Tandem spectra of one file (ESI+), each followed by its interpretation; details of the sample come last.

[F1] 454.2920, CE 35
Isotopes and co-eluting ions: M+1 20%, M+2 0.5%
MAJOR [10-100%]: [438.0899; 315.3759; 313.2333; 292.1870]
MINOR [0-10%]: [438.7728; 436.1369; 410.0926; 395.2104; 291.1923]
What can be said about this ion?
Best ion formula, uncertain: C21H45NO7P+. This scan alone may not settle the call. Much of the strong signal is not assigned to this ion. It comes off at 5012 s.

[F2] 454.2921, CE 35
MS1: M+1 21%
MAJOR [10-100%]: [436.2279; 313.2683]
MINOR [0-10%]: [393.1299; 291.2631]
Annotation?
Best ion formula, uncertain: C21H45NO7P+. This scan alone may not settle the call. Much of the strong signal is not assigned to this ion. It comes off at 4998 s.

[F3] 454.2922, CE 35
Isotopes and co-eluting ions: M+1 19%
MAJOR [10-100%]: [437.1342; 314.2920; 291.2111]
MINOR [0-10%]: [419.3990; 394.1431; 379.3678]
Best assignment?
Best ion formula, uncertain: C21H45NO7P+. This scan alone may not settle the call. It comes off at 5004 s.

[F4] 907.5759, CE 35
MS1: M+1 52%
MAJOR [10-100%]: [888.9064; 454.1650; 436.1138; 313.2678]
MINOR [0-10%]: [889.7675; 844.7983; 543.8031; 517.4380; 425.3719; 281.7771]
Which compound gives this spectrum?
Best ion formula, uncertain: C42H89N2O14P2+. This ion alone may not settle the call. It comes off at 5008 s.

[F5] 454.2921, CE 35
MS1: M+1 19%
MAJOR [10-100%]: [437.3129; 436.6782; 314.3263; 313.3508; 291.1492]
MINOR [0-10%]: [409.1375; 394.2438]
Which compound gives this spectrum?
Best ion formula, uncertain: C21H45NO7P+. This scan alone may not settle the call. Much of the strong signal is not assigned to this ion. It comes off at 5005 s.

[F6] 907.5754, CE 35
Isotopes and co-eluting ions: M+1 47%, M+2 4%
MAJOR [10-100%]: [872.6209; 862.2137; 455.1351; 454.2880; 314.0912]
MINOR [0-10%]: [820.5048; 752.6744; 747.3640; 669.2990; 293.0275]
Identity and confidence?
Tentatively the lipid LPE 16:0 (C21H44NO7P, [2M+H]+). This ion alone may not settle the call. Confidence 0.54. It comes off at 5012 s.
Peaks: 314.0912 C10H22NO6P2+

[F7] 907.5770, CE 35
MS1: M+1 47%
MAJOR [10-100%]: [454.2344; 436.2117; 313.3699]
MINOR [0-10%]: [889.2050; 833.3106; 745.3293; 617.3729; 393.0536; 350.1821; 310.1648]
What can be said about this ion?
Tentatively the lipid LPE 16:0 (C21H44NO7P, [2M+H]+). This ion alone may not settle the call. Confidence 0.57. It comes off at 5006 s.
Peaks: 350.1821 C15H28NO8+; 436.2117 C26H30NO5+

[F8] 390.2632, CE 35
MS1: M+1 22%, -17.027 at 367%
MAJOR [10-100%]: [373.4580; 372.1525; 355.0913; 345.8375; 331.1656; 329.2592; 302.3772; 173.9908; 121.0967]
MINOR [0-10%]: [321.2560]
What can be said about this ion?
Best ion formula, uncertain: C23H36NO4+. This ion alone may not settle the call. Much of the strong signal is not assigned to this ion. It comes off at 5014 s.

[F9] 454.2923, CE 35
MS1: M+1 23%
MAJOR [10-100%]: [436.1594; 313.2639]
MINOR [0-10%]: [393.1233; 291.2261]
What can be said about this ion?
Best ion formula, uncertain: C21H45NO7P+. This scan alone may not settle the call. Much of the strong signal is not assigned to this ion. It comes off at 4996 s.

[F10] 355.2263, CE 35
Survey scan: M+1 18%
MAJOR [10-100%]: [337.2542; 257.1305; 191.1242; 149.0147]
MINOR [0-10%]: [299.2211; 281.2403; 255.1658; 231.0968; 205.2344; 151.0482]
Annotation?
Best ion formula, uncertain: C23H31O3+. This ion alone may not settle the call. Much of the strong signal is not assigned to this ion. It comes off at 5014 s.

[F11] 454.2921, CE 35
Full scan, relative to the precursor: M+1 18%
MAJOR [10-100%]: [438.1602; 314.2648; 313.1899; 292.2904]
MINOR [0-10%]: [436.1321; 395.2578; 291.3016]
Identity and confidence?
Best ion formula, uncertain: C21H45NO7P+. This scan alone may not settle the call. Much of the strong signal is not assigned to this ion. It comes off at 5010 s.

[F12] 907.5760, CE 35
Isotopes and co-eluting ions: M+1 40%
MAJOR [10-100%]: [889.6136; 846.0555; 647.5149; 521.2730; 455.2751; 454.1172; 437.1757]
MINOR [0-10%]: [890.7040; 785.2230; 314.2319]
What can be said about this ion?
Tentatively the lipid LPE 16:0 (C21H44NO7P, [2M+H]+). This ion alone may not settle the call. Confidence 0.59. It comes off at 5010 s.
Peaks: 314.2319 C17H32NO4+

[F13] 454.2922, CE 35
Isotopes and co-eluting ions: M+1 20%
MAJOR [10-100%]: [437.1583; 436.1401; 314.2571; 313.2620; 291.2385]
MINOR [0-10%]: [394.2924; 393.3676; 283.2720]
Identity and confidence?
Best ion formula, uncertain: C21H45NO7P+. This scan alone may not settle the call. It comes off at 5002 s.

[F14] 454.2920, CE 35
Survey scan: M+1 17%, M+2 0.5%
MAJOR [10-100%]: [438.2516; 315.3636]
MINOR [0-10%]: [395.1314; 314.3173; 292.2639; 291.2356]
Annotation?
Best ion formula, uncertain: C21H45NO7P+. Much of the strong signal is not assigned to this ion. It comes off at 5014 s.

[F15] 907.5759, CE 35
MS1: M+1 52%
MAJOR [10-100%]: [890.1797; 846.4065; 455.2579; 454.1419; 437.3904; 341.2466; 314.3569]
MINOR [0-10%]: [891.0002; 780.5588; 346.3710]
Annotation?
Tentatively the lipid LPE 16:0 (C21H44NO7P, [2M+H]+). This ion alone may not settle the call. Confidence 0.52. It comes off at 5009 s.

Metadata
Listed for the study as a whole: Petroselinum crispum, blank sample
Acquired on: LTQ-FT (Thermo Fisher Scientific)
Sample: cultivar: Paramount; tissue: shoot; organism: Petroselinum crispum
Data set: LC-MS analysis of parsley
